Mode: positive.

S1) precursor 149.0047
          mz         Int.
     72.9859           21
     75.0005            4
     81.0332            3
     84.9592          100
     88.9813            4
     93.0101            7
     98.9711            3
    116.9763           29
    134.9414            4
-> Reads as inorganic or metal-containing ion. Estimated probability 0.80. Observed at 71 s.

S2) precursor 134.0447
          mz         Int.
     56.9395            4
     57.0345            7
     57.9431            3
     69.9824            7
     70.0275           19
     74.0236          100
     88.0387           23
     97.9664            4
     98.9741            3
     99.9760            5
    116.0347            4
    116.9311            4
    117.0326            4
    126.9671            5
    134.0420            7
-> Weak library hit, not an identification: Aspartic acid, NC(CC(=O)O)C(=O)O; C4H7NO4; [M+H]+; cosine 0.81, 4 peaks. Tentative formulas, best first: C4H8NO4+ (47% of fragment height). Top candidate: [M+H]+ of C4H7NO4. Assuming C4H8NO4+: peaks explained: 88.0387 C3H6NO2+, 74.0236 C2H4NO2+, 70.0275 C3H4NO+, 57.0345 C3H5O+. Neutral losses: CH2O2 to 88.0387, C2H4O2 to 74.0236, CH2O2 + H2O to 70.0275. Observed at 72 s.

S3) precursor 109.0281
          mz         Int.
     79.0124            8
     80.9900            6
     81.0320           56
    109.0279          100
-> C6H5O2+; most likely C6H4O2 as [M+H]+. No structure assigned. Estimated probability 0.76. Observed at 73 s.
Ranked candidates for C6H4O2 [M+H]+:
0.41 1,4-benzoquinone, O=C1C=CC(=O)C=C1
0.07 1,2-Benzoquinone, O=C1C=CC=CC1=O
0.52 none of these
Annotated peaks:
m/z 81.0320 C5H5O+ loss of CO
m/z 109.0279 C6H5O2+ precursor

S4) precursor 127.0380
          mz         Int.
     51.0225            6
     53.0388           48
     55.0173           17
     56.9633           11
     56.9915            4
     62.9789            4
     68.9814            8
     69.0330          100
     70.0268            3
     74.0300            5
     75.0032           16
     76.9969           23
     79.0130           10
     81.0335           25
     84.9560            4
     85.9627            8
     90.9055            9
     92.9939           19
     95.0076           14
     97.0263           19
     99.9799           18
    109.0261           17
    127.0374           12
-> Composition C6H7O3+; not identified further. This scan alone may not settle the call. Estimated probability 0.96. Observed at 73 s.
Annotated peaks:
m/z 51.0225 C4H3+ loss of C2H4O3
m/z 53.0388 C4H5+ loss of C2H2O3
m/z 55.0173 C3H3O+ loss of C3H4O2
m/z 69.0330 C4H5O+ loss of C2H2O2
m/z 81.0335 C5H5O+ loss of CH2O2
m/z 127.0374 C6H7O3+ precursor

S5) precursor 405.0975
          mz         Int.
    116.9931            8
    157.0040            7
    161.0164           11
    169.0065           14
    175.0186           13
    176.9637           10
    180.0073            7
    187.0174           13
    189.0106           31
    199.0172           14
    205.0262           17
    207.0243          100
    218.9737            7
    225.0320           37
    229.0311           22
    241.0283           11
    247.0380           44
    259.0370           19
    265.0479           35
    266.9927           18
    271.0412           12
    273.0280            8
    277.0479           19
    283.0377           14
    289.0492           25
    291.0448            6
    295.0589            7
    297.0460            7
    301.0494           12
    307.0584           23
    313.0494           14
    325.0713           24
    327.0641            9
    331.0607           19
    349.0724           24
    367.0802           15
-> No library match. Tentative formulas, best first: C15H21N2O9S+ (100% of fragment height). Neutral losses: C6H10O4 to 259.0370, C6H12O6 to 225.0320. Observed at 74 s.

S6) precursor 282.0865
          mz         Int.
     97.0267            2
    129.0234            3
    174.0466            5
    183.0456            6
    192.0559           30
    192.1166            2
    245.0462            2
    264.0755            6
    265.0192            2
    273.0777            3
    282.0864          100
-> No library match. Tentative formulas, best first: C15H12N3O3+ (65% of fragment height). Neutral losses: H2O to 264.0755. Observed at 74 s.

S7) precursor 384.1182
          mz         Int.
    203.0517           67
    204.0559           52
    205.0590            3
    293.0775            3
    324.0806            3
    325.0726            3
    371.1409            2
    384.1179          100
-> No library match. No formula scored well. Neutral losses: C6H12O6 to 204.0559. Observed at 74 s.

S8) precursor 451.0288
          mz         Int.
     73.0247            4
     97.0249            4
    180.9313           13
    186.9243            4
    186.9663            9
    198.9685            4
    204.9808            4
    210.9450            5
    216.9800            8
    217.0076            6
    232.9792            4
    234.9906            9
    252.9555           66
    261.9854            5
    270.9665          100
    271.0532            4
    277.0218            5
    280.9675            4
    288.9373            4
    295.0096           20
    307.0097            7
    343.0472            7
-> Reads as inorganic or metal-containing ion. Estimated probability 0.80. Observed at 76 s.

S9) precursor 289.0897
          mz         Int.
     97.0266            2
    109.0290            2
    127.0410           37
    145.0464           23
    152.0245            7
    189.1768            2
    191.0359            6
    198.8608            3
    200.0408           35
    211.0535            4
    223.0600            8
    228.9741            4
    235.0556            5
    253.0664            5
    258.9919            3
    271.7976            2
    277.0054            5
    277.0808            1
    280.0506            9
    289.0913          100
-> Possibly a dimer of the ion at 145.0464. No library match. No formula scored well. Neutral losses: 2 H2O to 253.0664, 3 H2O to 235.0556. Observed at 78 s.

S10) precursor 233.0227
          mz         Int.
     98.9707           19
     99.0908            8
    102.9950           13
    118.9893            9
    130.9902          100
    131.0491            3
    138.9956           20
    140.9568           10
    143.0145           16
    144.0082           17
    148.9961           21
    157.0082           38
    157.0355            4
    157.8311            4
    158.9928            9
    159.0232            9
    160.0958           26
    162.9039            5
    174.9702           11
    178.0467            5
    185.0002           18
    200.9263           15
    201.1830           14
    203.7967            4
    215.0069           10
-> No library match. Tentative formulas, best first: C7H9N2O5S+ (51% of fragment height). Observed at 79 s.

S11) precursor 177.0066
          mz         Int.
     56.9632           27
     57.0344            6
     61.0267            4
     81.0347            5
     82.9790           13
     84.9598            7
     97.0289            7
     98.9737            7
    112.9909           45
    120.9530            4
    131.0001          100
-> Reads as calcium adduct ion (CaC4H9O5+). Estimated probability 0.88. Observed at 80 s.

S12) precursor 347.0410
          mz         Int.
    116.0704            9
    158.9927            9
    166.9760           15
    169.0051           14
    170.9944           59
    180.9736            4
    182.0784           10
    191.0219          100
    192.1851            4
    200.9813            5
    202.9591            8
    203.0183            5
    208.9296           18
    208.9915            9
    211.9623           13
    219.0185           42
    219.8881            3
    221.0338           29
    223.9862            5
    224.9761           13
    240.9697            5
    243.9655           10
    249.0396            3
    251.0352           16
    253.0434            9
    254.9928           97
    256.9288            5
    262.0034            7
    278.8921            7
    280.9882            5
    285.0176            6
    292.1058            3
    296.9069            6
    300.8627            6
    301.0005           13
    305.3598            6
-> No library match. No formula scored well. Neutral losses: C2H6O to 301.0005, C6H12O6 to 166.9760. Observed at 81 s.

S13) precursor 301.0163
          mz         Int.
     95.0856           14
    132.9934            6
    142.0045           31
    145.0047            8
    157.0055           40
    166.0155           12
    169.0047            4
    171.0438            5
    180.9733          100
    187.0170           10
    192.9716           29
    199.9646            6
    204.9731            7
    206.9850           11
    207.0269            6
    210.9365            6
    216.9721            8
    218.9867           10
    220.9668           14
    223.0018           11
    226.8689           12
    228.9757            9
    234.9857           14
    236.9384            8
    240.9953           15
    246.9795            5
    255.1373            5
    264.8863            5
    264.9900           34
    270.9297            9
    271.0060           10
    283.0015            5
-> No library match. Tentative formulas, best first: C10H12ClFKN2O3+ (92% of fragment height). Neutral losses: CH2O to 271.0060, C2H4O2 to 240.9953. Observed at 81 s.

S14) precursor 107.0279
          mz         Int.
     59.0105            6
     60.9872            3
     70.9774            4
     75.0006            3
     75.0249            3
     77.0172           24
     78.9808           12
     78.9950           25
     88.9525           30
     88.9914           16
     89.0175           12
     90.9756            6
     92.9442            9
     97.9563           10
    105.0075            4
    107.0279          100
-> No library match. No formula scored well. Neutral losses: H2O to 89.0175, CH2O to 77.0172, CH4O to 75.0006. Observed at 82 s.

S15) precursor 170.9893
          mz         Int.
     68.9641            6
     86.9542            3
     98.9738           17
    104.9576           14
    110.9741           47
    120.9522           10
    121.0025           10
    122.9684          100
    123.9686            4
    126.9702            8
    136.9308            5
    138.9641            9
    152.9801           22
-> Reads as inorganic or metal-containing ion. Estimated probability 0.80. Observed at 83 s.

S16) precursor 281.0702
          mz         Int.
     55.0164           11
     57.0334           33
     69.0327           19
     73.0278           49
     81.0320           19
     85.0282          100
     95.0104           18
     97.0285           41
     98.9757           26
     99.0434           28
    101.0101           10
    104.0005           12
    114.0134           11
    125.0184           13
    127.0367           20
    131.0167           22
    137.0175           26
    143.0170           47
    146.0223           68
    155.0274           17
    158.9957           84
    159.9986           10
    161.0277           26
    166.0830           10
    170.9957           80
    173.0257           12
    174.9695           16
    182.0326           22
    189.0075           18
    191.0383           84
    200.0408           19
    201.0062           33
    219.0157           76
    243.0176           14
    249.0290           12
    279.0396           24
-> Reads as calcium adduct ion (CaC12H17O5+). Estimated probability 0.55. Observed at 84 s.

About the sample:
MS platform: 6545 Q-TOF LC/MS
Run type: blank
Data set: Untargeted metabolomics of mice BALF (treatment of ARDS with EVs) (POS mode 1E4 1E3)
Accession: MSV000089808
